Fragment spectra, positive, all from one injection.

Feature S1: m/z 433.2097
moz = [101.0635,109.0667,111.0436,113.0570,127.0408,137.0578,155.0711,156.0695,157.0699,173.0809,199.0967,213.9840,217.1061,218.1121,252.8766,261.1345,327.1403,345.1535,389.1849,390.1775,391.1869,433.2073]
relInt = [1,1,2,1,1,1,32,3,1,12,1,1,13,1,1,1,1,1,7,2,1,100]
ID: [M+H]+ of C20H32O10; best candidate, uncertain: 1,4,7,14,17,20-hexaoxacyclohexacosane-8,13,21,26-tetrone, O=C1CCCCC(=O)OCCOCCOC(=O)CCCCC(=O)OCCOCCO1. Class: Carboxylic acids and derivatives. RT = 4.0 min.
Candidates for C20H32O10 [M+H]+, with the chance of each: 1,4,7,14,17,20-hexaoxacyclohexacosane-8,13,21,26-tetrone, O=C1CCCCC(=O)OCCOCCOC(=O)CCCCC(=O)OCCOCCO1: 0.65; not listed: 0.35
Peak assignments: 111.0436 = C6H7O2+; 155.0711 = C8H11O3+; 173.0809 = C8H13O4+; 217.1061 = C10H17O5+; 261.1345 = C12H21O6+; 389.1849 = C18H29O9+; 433.2073 = C20H33O10+ (precursor)

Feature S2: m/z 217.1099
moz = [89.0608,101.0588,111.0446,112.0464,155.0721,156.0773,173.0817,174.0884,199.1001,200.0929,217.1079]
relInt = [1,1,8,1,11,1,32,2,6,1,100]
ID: [M+H]+ of C10H16O5; best candidate, uncertain: Lactone G (AA-DEG), O=C1CCCCC(=O)OCCOCCO1. This scan alone may not settle the call. RT = 2.6 min.
Candidates for C10H16O5 [M+H]+, with the chance of each: Lactone G (AA-DEG), O=C1CCCCC(=O)OCCOCCO1: 0.56; not listed: 0.44
Peak assignments: 89.0608 = C4H9O2+; 101.0588 = C5H9O2+; 111.0446 = C6H7O2+; 155.0721 = C8H11O3+; 173.0817 = C8H13O4+; 217.1079 = C10H17O5+ (precursor)

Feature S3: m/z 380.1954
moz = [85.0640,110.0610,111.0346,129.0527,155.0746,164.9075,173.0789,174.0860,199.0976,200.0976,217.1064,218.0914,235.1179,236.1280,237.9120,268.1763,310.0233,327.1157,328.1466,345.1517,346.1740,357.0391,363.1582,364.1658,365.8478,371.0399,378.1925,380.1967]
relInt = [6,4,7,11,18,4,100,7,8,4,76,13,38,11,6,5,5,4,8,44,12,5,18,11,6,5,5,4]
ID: Composition C16H30NO9+; not identified further. This scan alone may not settle the call. RT = 3.2 min

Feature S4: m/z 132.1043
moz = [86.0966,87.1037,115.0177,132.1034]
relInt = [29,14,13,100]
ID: C6H14NO2+; most likely C6H13NO2 as [M+H]+. No structure assigned. This scan alone may not settle the call. RT = 2.3 min.
Candidates for C6H13NO2 [M+H]+, with the chance of each: Leucine, CC(C)CC(N)C(=O)O: 0.24; Isoleucine, CCC(C)C(N)C(=O)O: 0.03; not listed: 0.73
Peak assignments: 86.0966 = C5H12N+; 132.1034 = C6H14NO2+ (precursor)

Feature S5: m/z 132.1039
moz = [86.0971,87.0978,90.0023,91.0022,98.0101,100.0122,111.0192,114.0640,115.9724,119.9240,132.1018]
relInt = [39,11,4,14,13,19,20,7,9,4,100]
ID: Tentative composition C6H14NO2+. RT = 3.8 min

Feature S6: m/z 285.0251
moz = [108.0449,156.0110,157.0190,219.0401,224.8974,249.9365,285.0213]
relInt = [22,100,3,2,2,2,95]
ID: [M+H]+ of C10H9ClN4O2S, probably Sulfachloropyridazine, Nc1ccc(S(=O)(=O)Nc2ccc(Cl)nn2)cc1. Class: Benzene and substituted derivatives. RT = 2.7 min.
Candidates for C10H9ClN4O2S [M+H]+, with the chance of each: Sulfachloropyridazine, Nc1ccc(S(=O)(=O)Nc2ccc(Cl)nn2)cc1: 0.89; Sulfaclozine, Nc1ccc(S(=O)(=O)Nc2cncc(Cl)n2)cc1: 0.04; not listed: 0.07
Peak assignments: 108.0449 = C6H6NO+; 156.0110 = C6H6NO2S+ from *S(=O)(=O)c1ccc(N)cc1; 285.0213 = C10H10ClN4O2S+ (precursor)

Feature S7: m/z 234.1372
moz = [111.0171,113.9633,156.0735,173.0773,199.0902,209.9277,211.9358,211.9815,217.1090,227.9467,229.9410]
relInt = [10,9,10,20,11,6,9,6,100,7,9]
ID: [M+NH4]+ of C10H16O5, probably Lactone G (AA-DEG), O=C1CCCCC(=O)OCCOCCO1. This scan alone may not settle the call. RT = 2.7 min.
Candidates for C10H16O5 [M+NH4]+, with the chance of each: Lactone G (AA-DEG), O=C1CCCCC(=O)OCCOCCO1: 0.85; not listed: 0.15
Peak assignments: 217.1090 = C10H17O5+

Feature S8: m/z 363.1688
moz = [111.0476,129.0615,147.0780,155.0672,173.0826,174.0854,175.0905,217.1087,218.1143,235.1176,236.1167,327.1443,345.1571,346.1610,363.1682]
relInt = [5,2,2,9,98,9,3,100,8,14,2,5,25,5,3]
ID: [M+H]+ of C16H26O9; best candidate, uncertain: O=C(O)CCCCC(=O)OCCOCCOC(=O)CCCCC(=O)O. Class: Carboxylic acids and derivatives. This scan alone may not settle the call. RT = 3.2 min.
Candidates for C16H26O9 [M+H]+, with the chance of each: O=C(O)CCCCC(=O)OCCOCCOC(=O)CCCCC(=O)O: 0.52; not listed: 0.48
Peak assignments: 173.0826 = C8H13O4+; 217.1087 = C10H17O5+; 235.1176 = C10H19O6+; 327.1443 = C16H23O7+; 345.1571 = C16H25O8+; 363.1682 = C16H27O9+ (precursor)

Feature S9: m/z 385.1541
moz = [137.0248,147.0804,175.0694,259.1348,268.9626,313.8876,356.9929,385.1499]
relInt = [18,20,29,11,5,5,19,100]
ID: Composition C16H26NaO9+; not identified further. Another ion of the same compound would help confirm this. RT = 3.3 min

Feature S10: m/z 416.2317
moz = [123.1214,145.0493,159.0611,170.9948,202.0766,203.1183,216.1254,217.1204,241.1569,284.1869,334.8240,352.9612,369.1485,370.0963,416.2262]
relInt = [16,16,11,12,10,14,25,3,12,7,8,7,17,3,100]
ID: C20H34NO8+; most likely C20H33NO8 as [M+H]+. No structure assigned. This scan alone may not settle the call. RT = 2.5 min.
Candidates for C20H33NO8 [M+H]+, with the chance of each: COC(=O)CCC(=O)OCCN1C(C)(C)CC(OC(=O)CCC(=O)O)CC1(C)C (in silico): 0.16; not listed: 0.84
Peak assignments: 145.0493 = C6H9O4+; 216.1254 = C10H18NO4+; 284.1869 = C15H26NO4+; 416.2262 = C20H34NO8+ (precursor)

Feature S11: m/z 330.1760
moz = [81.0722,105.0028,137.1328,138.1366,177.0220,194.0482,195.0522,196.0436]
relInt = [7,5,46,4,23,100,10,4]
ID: C16H28NO4S+; most likely C16H27NO4S as [M+H]+. No structure assigned. RT = 3.9 min.
Candidates for C16H27NO4S [M+H]+, with the chance of each: CC1(C)C2CCC1(C)C(OC(=O)CCSCC(N)C(=O)O)C2 (in silico): 0.15; not listed: 0.85
Peak assignments: 137.1328 = C10H17+; 177.0220 = C6H9O4S+; 194.0482 = C6H12NO4S+

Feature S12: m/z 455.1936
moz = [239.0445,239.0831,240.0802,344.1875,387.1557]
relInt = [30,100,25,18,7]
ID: [2M+Na]+ of C10H16O5, probably Lactone G (AA-DEG), O=C1CCCCC(=O)OCCOCCO1. Another ion of the same compound would help confirm this. RT = 2.7 min

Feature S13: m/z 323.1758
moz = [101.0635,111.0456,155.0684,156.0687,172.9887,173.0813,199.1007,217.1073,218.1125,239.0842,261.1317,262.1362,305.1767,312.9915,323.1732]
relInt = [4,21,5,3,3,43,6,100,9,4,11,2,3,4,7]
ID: [M+H]+ of C14H26O8, probably bis[2-(2-hydroxyethoxy)ethyl] hexanedioate, O=C(CCCCC(=O)OCCOCCO)OCCOCCO. Class: Fatty Acyls. RT = 2.6 min.
Candidates for C14H26O8 [M+H]+, with the chance of each: bis[2-(2-hydroxyethoxy)ethyl] hexanedioate, O=C(CCCCC(=O)OCCOCCO)OCCOCCO: 0.72; not listed: 0.28
Peak assignments: 111.0456 = C6H7O2+; 173.0813 = C8H13O4+; 217.1073 = C10H17O5+ from *C(=O)CCCCC(=O)OCCOCCO; 261.1317 = C12H21O6+ from *CCOC(=O)CCCCC(=O)OCCOCCO; 323.1732 = C14H27O8+ (precursor)

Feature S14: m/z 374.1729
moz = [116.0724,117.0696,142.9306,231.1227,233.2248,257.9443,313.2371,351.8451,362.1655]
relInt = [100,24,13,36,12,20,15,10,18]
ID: [M+H]+ of C19H23N3O5; a weak lead is O=C1CCC(C(=O)NC(Cc2ccccc2)C(=O)N2CCCC2C(=O)O)N1 or something close to it. This scan alone may not settle the call. RT = 2.9 min.
Candidates, with the chance of each: O=C1CCC(C(=O)NC(Cc2ccccc2)C(=O)N2CCCC2C(=O)O)N1 as [M+H]+: 0.54; Glu-Phe-Pro, NC(CCC(=O)O)C(=O)NC(Cc1ccccc1)C(=O)N1CCCC1C(=O)O as [M+H-H2O]+: 0.06; not listed: 0.40
Peak assignments: 116.0724 = C5H10NO2+; 117.0696 = C9H9+; 231.1227 = C11H19O5+

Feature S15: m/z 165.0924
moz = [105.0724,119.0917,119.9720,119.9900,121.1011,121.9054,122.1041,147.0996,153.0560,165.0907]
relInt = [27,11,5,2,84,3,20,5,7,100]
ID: C10H13O2+; most likely C10H12O2 as [M+H]+. No structure assigned. This scan alone may not settle the call. RT = 3.9 min.
Candidates for C10H12O2 [M+H]+, with the chance of each: 2,4,6-trimethylbenzoic acid, Cc1cc(C)c(C(=O)O)c(C)c1: 0.23; 7-oxatricyclo[4.3.2.02,9]undec-4-en-8-one, O=C1OC2C=CCC3C(CC2)C13: 0.05; 2,4,5-trimethylbenzoic acid, Cc1cc(C)c(C(=O)O)cc1C: 0.03; not listed: 0.69
Peak assignments: 121.1011 = C9H13+; 165.0907 = C10H13O2+ (precursor)

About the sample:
Species: Homo sapiens
Mass spectrometer: maXis
Preparation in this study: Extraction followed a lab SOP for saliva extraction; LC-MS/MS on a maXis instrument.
Study design: Cultures of human cells and their media were analysed by LC-MS on a maXis instrument.
Material: cell culture
Method: maXis
Title: Human cell cultures
MassIVE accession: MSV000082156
